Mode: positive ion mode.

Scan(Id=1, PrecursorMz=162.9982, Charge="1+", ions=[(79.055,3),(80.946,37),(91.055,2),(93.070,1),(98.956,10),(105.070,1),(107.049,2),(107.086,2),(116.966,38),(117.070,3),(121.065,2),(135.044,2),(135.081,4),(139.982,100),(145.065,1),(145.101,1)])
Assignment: Likely inorganic or metal-containing ion. RT = 80 s

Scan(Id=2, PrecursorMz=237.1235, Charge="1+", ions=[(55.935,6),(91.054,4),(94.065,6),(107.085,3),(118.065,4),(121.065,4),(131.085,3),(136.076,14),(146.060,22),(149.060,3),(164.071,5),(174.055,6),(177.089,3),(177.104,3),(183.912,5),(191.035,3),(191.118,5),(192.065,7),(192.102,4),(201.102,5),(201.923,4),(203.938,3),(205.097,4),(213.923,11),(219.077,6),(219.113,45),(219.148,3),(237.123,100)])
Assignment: Likely formula C12H16N2O3 ([M+H]+, ion C12H17N2O3+). RT = 77 s.
Fragment ions: 237.123 = C12H17N2O3+ (precursor); 219.113 = C12H15N2O2+ (H2O lost); 205.097 = C11H13N2O2+ (CH4O lost); 192.102 = C11H14NO2+ (CH3NO lost); 192.065 = C10H10NO3+ (C2H7N lost); 191.118 = C11H15N2O+ (CH2O2 lost); 174.055 = C10H8NO2+ (C2H9NO lost); 164.071 = C9H10NO2+ (C3H7NO lost); 149.060 = C9H9O2+ (C3H8N2O lost); 146.060 = C9H8NO+ (C3H9NO2 lost); 136.076 = C8H10NO+; 131.085 = C10H11+; 121.065 = C8H9O+; 118.065 = C8H8N+; 107.085 = C8H11+; 94.065 = C6H8N+; 91.054 = C7H7+
Possible structures for C12H16N2O3 [M+H]+ (probability): Cyclobarbital, CCC1(C2=CCCCC2)C(=O)NC(=O)NC1=O, p=47%; none of these, p=53%

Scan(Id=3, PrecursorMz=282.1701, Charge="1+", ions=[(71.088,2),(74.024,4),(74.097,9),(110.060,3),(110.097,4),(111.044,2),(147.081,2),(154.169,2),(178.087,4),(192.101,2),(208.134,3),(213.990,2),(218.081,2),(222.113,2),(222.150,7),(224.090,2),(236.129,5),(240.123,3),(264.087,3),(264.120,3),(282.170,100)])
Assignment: Likely formula C15H23NO4 ([M+H]+, ion C15H24NO4+). RT = 77 s.
Fragment ions: 282.170 = C15H24NO4+ (precursor); 240.123 = C12H18NO4+ (C3H6 lost); 236.129 = C13H18NO3+ (C2H6O lost); 222.150 = C13H20NO2+ (C2H4O2 lost); 222.113 = C12H16NO3+ (C3H8O lost); 208.134 = C12H18NO2+ (C3H6O2 lost); 178.087 = C10H12NO2+; 147.081 = C10H11O+; 111.044 = C6H7O2+; 110.097 = C7H12N+; 110.060 = C6H8NO+; 74.097 = C4H12N+; 74.024 = C2H4NO2+

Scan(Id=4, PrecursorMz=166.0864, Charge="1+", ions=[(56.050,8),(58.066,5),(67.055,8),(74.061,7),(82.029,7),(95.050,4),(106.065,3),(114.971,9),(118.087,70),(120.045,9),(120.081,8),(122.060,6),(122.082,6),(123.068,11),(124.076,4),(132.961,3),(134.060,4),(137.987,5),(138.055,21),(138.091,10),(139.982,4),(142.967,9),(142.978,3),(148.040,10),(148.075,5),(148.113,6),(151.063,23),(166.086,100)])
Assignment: The ion is C9H12NO2+. RT = 78 s

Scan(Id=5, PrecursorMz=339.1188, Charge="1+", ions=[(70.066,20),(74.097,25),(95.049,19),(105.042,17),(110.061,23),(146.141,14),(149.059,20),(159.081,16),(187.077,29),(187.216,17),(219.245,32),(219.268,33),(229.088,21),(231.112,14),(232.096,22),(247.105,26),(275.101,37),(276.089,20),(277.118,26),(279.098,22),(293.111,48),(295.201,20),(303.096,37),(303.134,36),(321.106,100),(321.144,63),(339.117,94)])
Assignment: Tentative composition C15H19N2O7+. This scan alone may not settle the call. RT = 79 s

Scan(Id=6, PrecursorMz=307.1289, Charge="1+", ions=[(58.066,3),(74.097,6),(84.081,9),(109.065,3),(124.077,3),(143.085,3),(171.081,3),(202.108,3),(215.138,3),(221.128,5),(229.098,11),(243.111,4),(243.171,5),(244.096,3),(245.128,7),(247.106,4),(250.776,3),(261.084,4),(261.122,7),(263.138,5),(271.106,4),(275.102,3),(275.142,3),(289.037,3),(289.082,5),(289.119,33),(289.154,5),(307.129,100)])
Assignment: Likely formula C15H18N2O5 ([M+H]+, ion C15H19N2O5+). RT = 83 s.
Fragment ions: 307.129 = C15H19N2O5+ (precursor); 289.119 = C15H17N2O4+ (H2O lost); 245.128 = C14H17N2O2+ (CH2O3 lost); 243.111 = C11H17NO5+•; 229.098 = C13H13N2O2+ (C2H6O3 lost); 221.128 = C12H17N2O2+ (C3H2O3 lost); 202.108 = C9H16NO4+; 171.081 = C12H11O+; 143.085 = C11H11+; 109.065 = C7H9O+; 84.081 = C5H10N+; 74.097 = C4H12N+; 58.066 = C3H8N+

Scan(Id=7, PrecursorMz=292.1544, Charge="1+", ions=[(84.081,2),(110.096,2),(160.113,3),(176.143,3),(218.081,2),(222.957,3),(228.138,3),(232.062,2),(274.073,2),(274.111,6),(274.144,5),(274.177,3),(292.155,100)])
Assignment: Tentative composition C16H22NO4+. RT = 81 s

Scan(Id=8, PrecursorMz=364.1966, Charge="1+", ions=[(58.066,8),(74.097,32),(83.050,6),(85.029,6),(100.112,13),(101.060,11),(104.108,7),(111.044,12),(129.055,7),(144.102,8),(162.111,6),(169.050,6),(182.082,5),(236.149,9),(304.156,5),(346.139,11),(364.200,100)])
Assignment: Ranked ion formulas (unconfirmed): C16H30NO8+ (66% of fragment height). Assuming C16H30NO8+: fragment formulas: 236.149 C10H22NO5+, 182.082 C9H12NO3+, 169.050 C8H9O4+, 129.055 C6H9O3+, 111.044 C6H7O2+, 101.060 C5H9O2+, 85.029 C4H5O2+, 83.050 C5H7O+. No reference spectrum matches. RT = 83 s

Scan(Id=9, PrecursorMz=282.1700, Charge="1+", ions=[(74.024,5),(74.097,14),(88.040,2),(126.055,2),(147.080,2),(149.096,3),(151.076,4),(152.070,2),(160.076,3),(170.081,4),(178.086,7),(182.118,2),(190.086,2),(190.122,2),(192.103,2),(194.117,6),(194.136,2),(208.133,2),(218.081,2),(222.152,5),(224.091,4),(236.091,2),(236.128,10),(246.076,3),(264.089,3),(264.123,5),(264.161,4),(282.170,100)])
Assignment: Likely formula C15H23NO4 ([M+H]+, ion C15H24NO4+). RT = 83 s.
Fragment ions: 282.170 = C15H24NO4+ (precursor); 264.161 = C15H22NO3+ (H2O lost); 208.133 = C12H18NO2+ (C3H6O2 lost); 192.103 = C11H14NO2+ (C4H10O2 lost); 190.122 = C12H16NO+ (C3H8O3 lost); 182.118 = C10H16NO2+; 178.086 = C10H12NO2+; 170.081 = C8H12NO3+; 152.070 = C8H10NO2+; 151.076 = C9H11O2+; 149.096 = C10H13O+; 147.080 = C10H11O+; 126.055 = C6H8NO2+; 88.040 = C3H6NO2+; 74.097 = C4H12N+; 74.024 = C2H4NO2+

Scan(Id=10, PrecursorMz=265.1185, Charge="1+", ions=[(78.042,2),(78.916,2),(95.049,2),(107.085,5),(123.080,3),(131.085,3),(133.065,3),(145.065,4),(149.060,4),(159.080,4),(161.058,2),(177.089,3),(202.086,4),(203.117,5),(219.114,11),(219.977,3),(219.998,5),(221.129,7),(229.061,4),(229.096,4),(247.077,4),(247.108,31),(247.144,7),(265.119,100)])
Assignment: Likely formula C13H16N2O4 ([M+H]+, ion C13H17N2O4+). RT = 77 s.
Fragment ions: 265.119 = C13H17N2O4+ (precursor); 247.108 = C13H15N2O3+ (H2O lost); 221.129 = C12H17N2O2+ (CO2 lost); 219.114 = C12H15N2O2+ (CH2O2 lost); 202.086 = C12H12NO2+ (CH5NO2 lost); 159.080 = C11H11O+; 149.060 = C9H9O2+; 145.065 = C10H9O+; 133.065 = C9H9O+; 131.085 = C10H11+; 123.080 = C8H11O+; 107.085 = C8H11+; 95.049 = C6H7O+

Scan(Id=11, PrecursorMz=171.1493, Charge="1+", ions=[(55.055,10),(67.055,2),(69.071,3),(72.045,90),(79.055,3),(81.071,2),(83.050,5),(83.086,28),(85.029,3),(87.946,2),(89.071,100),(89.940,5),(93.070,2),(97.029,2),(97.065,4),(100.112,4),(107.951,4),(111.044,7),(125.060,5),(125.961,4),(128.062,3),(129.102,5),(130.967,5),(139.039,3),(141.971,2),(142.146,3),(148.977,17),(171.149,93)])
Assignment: Likely formula C9H18N2O ([M+H]+, ion C9H19N2O+). RT = 81 s.
Fragment ions: 171.149 = C9H19N2O+ (precursor); 129.102 = C6H13N2O+ (C3H6 lost); 89.071 = C3H9N2O+ (C6H10 lost); 83.086 = C6H11+ (C3H8N2O lost); 83.050 = C5H7O+ (C4H12N2 lost); 72.045 = C3H6NO+ (C6H13N lost); 55.055 = C4H7+
Possible structures for C9H18N2O [M+H]+ (probability): 3-Cyclohexyl-1,1-dimethylurea, CN(C)C(=O)NC1CCCCC1, p=14%; none of these, p=86%

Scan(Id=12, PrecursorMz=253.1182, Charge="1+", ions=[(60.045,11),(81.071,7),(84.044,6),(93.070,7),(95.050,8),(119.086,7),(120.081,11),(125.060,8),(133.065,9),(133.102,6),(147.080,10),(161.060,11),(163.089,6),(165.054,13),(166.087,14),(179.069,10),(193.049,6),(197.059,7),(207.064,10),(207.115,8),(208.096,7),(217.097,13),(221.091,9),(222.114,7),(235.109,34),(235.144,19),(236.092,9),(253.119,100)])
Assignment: Likely formula C12H16N2O4 ([M+H]+, ion C12H17N2O4+). RT = 82 s.
Fragment ions: 253.119 = C12H17N2O4+ (precursor); 236.092 = C12H14NO4+ (NH3 lost); 235.109 = C12H15N2O3+ (H2O lost); 217.097 = C12H13N2O2+ (2 H2O lost); 166.087 = C9H12NO2+ (C3H5NO2 lost); 165.054 = C9H9O3+ (C3H8N2O lost); 161.060 = C10H9O2+ (C2H8N2O2 lost); 147.080 = C10H11O+; 133.102 = C10H13+; 133.065 = C9H9O+; 125.060 = C7H9O2+; 120.081 = C8H10N+; 119.086 = C9H11+; 95.050 = C6H7O+; 93.070 = C7H9+; 84.044 = C4H6NO+; 81.071 = C6H9+; 60.045 = C2H6NO+

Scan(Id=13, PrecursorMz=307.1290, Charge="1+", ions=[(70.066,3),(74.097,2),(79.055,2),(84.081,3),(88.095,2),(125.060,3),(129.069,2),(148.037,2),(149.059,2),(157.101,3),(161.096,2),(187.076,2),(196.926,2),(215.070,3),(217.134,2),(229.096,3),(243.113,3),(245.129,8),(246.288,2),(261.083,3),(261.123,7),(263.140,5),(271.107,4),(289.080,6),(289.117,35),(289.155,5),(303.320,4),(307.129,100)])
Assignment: Tentative composition C15H19N2O5+. This scan alone may not settle the call. RT = 78 s

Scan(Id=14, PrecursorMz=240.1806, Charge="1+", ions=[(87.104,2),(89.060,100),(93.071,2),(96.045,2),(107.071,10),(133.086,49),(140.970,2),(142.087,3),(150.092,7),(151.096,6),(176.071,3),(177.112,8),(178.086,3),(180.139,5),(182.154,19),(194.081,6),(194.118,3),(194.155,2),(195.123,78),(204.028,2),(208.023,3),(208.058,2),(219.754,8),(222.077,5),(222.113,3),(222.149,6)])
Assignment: [M+NH4]+ of C10H22O5, probably 3,6,9,12-Tetraoxatetradecan-1-ol, CCOCCOCCOCCOCCO. Likely class: Organooxygen compounds. This scan alone may not settle the call. RT = 81 s.
Fragment ions: 195.123 = C8H19O5+ (C2H7N lost); 177.112 = C8H17O4+ (C2H9NO lost); 151.096 = C6H15O4+ from *OCCOCCOCCO; 107.071 = C4H11O3+ from *OCCOCCO; 89.060 = C4H9O2+
Possible structures for C10H22O5 [M+NH4]+ (probability): 3,6,9,12-Tetraoxatetradecan-1-ol, CCOCCOCCOCCOCCO, p=72%; none of these, p=28%

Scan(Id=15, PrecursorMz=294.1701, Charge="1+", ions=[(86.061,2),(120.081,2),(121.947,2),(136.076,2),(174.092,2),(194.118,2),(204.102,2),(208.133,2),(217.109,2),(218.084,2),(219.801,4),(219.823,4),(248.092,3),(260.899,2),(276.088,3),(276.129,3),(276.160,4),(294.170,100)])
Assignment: Tentative composition C16H24NO4+. RT = 81 s

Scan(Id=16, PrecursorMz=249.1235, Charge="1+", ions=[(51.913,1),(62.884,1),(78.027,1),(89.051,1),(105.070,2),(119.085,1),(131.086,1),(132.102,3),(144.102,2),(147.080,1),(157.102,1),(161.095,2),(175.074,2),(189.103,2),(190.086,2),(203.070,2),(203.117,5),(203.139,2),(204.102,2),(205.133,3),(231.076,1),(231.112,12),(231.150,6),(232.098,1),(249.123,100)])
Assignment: The ion is C13H17N2O3+. This scan alone may not settle the call. RT = 79 s

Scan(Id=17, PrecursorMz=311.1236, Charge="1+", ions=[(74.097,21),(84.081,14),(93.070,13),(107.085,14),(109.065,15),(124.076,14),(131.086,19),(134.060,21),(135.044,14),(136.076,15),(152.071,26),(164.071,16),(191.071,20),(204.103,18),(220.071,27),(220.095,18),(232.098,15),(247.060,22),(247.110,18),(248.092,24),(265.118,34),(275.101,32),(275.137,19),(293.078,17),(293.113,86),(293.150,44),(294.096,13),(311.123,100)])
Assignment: Tentative composition C14H19N2O6+. RT = 82 s.
Fragment ions: 311.123 = C14H19N2O6+ (precursor); 265.118 = C13H17N2O4+ (CH2O2 lost); 248.092 = C13H14NO4+ (CH5NO2 lost); 247.060 = C13H11O5+ (CH8N2O lost); 232.098 = C13H14NO3+ (CH5NO3 lost); 204.103 = C12H14NO2+; 191.071 = C11H11O3+; 164.071 = C9H10NO2+; 152.071 = C8H10NO2+; 136.076 = C8H10NO+; 135.044 = C8H7O2+; 134.060 = C8H8NO+; 131.086 = C10H11+; 124.076 = C7H10NO+; 109.065 = C7H9O+; 107.085 = C8H11+; 93.070 = C7H9+; 84.081 = C5H10N+; 74.097 = C4H12N+

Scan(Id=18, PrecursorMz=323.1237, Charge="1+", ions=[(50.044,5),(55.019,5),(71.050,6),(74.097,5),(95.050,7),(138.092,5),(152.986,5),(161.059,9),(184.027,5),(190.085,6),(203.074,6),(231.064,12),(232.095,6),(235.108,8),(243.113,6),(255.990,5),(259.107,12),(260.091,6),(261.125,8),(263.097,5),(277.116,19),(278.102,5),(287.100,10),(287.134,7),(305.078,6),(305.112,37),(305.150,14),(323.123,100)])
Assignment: The ion is C15H19N2O6+. This scan alone may not settle the call. RT = 79 s

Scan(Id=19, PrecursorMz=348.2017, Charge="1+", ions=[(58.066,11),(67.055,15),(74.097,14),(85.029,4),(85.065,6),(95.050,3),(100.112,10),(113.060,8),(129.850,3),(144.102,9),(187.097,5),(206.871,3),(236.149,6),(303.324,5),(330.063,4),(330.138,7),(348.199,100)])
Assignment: Low-mass fragments fit 113.060 C6H9O2+, 100.112 C6H14N+, 95.050 C6H7O+, 85.065 C5H9O+, 85.029 C4H5O2+, 67.055 C5H7+. No formula scored well. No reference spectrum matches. RT = 83 s

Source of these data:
Source given for the study: environmental samples
MS platform: Q Exactive HF
Preparation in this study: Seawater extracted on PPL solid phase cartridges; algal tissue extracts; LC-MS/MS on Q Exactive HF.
Sample metadata: extract: PPL solid phase extraction; material: seawater dissolved organic matter; water position: Mid_water; setting: kelp forest site 2
Title: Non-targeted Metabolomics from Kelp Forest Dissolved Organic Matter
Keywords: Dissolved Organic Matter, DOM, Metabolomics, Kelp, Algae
